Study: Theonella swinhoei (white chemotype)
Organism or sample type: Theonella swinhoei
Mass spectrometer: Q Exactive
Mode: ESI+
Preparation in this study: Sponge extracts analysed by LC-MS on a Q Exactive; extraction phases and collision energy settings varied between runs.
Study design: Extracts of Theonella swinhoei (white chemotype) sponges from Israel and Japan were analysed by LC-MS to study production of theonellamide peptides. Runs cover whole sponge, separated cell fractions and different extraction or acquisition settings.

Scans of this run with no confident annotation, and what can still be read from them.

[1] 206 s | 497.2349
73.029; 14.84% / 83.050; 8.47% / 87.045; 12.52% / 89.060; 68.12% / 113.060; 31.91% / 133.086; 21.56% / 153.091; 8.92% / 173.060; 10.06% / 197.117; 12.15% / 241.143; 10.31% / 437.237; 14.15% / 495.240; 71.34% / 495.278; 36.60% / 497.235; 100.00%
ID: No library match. No confident formula. By mass alone: 113.060 C6H9O2+, 89.060 C4H9O2+, 87.045 C4H7O2+, 83.050 C5H7O+, 73.029 C3H5O2+. Often a marker: 89.060 (polyethylene glycol unit); isomers are possible.

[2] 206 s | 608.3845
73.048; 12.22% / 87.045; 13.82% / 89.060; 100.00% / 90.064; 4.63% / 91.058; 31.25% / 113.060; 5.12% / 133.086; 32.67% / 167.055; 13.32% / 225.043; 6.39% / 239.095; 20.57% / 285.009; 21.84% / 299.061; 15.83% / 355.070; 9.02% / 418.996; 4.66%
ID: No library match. No confident formula. By mass alone: 113.060 C6H9O2+, 89.060 C4H9O2+, 87.045 C4H7O2+. Often a marker: 89.060 (polyethylene glycol unit); isomers are possible.

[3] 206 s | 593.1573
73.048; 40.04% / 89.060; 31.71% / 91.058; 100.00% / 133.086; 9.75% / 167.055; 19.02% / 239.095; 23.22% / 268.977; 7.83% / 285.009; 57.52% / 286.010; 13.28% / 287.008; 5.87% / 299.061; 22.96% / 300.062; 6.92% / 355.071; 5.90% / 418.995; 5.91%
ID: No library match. No confident formula. By mass alone: 89.060 C4H9O2+. Often a marker: 89.060 (polyethylene glycol unit); isomers are possible.

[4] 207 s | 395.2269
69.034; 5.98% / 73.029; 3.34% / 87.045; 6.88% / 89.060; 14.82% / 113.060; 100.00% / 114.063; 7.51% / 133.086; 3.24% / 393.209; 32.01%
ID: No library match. No confident formula. By mass alone: 113.060 C6H9O2+, 89.060 C4H9O2+, 87.045 C4H7O2+, 69.034 C4H5O+.

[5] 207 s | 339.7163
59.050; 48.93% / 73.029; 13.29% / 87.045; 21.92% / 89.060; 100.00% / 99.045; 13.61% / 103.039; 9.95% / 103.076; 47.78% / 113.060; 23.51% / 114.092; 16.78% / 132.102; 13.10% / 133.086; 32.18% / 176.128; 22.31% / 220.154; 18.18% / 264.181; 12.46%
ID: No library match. No confident formula. By mass alone: 114.092 C6H12NO+, 113.060 C6H9O2+, 103.076 C5H11O2+, 103.039 C4H7O3+, 99.045 C5H7O2+, 89.060 C4H9O2+, 87.045 C4H7O2+, 73.029 C3H5O2+, 59.050 C3H7O+. Often a marker: 89.060 (polyethylene glycol unit); isomers are possible.

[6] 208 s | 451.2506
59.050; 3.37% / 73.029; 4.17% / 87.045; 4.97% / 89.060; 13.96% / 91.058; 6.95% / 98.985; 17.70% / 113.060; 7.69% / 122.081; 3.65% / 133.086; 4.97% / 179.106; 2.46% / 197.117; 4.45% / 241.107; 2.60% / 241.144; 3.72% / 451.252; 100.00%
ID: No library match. No confident formula. By mass alone: 122.081 C4H12NO3+, 113.060 C6H9O2+, 89.060 C4H9O2+, 87.045 C4H7O2+, 73.029 C3H5O2+, 59.050 C3H7O+. Often a marker: 89.060 (polyethylene glycol unit); isomers are possible.

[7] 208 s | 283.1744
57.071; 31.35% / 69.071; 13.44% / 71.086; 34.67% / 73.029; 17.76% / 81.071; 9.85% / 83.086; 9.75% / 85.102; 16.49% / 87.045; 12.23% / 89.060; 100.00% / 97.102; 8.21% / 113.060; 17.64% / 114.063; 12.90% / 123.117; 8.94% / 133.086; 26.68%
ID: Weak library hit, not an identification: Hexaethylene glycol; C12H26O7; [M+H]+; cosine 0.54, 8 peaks. No confident formula. By mass alone: 123.117 C9H15+, 113.060 C6H9O2+, 97.102 C7H13+, 89.060 C4H9O2+, 87.045 C4H7O2+, 85.102 C6H13+, 83.086 C6H11+, 81.071 C6H9+, 73.029 C3H5O2+, 71.086 C5H11+, 69.071 C5H9+, 57.071 C4H9+. Often a marker: 89.060 (polyethylene glycol unit); isomers are possible.

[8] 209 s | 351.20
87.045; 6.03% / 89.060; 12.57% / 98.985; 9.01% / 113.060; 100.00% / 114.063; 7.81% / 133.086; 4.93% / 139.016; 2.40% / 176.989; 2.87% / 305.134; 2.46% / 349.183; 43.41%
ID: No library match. No confident formula. By mass alone: 113.060 C6H9O2+, 89.060 C4H9O2+, 87.045 C4H7O2+.

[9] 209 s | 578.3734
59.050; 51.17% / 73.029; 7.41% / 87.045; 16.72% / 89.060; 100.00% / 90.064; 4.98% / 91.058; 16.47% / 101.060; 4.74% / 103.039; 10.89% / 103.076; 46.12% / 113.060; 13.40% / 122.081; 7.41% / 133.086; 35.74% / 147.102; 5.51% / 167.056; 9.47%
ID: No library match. No confident formula. By mass alone: 122.081 C4H12NO3+, 113.060 C6H9O2+, 103.076 C5H11O2+, 103.039 C4H7O3+, 89.060 C4H9O2+, 87.045 C4H7O2+, 73.029 C3H5O2+, 59.050 C3H7O+. Often a marker: 89.060 (polyethylene glycol unit); isomers are possible.

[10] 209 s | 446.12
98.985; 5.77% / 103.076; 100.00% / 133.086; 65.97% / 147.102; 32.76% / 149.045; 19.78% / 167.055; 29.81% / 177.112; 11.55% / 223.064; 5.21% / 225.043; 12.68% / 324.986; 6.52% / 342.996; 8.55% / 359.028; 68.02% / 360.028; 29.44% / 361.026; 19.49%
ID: Reads as siloxane background ion. A better scan would help confirm this. Estimated probability 0.93.

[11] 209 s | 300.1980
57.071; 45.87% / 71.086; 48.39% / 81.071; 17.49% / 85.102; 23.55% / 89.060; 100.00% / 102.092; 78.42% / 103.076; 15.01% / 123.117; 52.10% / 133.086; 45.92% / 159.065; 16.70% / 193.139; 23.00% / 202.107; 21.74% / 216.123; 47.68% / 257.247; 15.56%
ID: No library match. No confident formula. By mass alone: 123.117 C9H15+, 103.076 C5H11O2+, 102.092 C5H12NO+, 89.060 C4H9O2+, 85.102 C6H13+, 81.071 C6H9+, 71.086 C5H11+, 57.071 C4H9+. Often a marker: 89.060 (polyethylene glycol unit); isomers are possible.

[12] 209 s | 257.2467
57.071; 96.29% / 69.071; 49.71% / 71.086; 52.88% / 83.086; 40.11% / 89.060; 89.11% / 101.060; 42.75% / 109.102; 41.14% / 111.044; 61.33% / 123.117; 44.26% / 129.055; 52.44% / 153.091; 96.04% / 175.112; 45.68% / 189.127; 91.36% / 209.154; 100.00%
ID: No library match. No confident formula. By mass alone: 101.060 C5H9O2+, 89.060 C4H9O2+, 83.086 C6H11+, 71.086 C5H11+, 69.071 C5H9+, 57.071 C4H9+. Often a marker: 89.060 (polyethylene glycol unit); isomers are possible.

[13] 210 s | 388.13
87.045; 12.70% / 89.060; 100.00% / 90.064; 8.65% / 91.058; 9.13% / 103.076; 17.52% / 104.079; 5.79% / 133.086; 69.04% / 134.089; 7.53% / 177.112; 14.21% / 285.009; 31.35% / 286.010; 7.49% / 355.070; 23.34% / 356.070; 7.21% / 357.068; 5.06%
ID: Reads as siloxane background ion. A better scan would help confirm this. Estimated probability 0.93.

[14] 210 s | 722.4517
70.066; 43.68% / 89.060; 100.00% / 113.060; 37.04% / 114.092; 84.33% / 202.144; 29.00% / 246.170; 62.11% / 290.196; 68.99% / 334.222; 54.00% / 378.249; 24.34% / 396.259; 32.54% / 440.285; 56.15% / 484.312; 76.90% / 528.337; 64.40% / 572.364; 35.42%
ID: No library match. No confident formula. By mass alone: 114.092 C6H12NO+, 113.060 C6H9O2+, 89.060 C4H9O2+, 70.066 C4H8N+. Often a marker: 89.060 (polyethylene glycol unit), 70.066 (proline immonium); isomers are possible.

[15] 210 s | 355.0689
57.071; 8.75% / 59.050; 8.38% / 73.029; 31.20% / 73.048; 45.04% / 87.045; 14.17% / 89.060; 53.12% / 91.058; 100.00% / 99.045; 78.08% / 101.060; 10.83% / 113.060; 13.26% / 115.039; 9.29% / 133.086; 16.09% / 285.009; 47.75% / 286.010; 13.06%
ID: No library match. No confident formula. By mass alone: 115.039 C5H7O3+, 113.060 C6H9O2+, 101.060 C5H9O2+, 99.045 C5H7O2+, 89.060 C4H9O2+, 87.045 C4H7O2+, 73.029 C3H5O2+, 59.050 C3H7O+, 57.071 C4H9+. Often a marker: 89.060 (polyethylene glycol unit); isomers are possible.
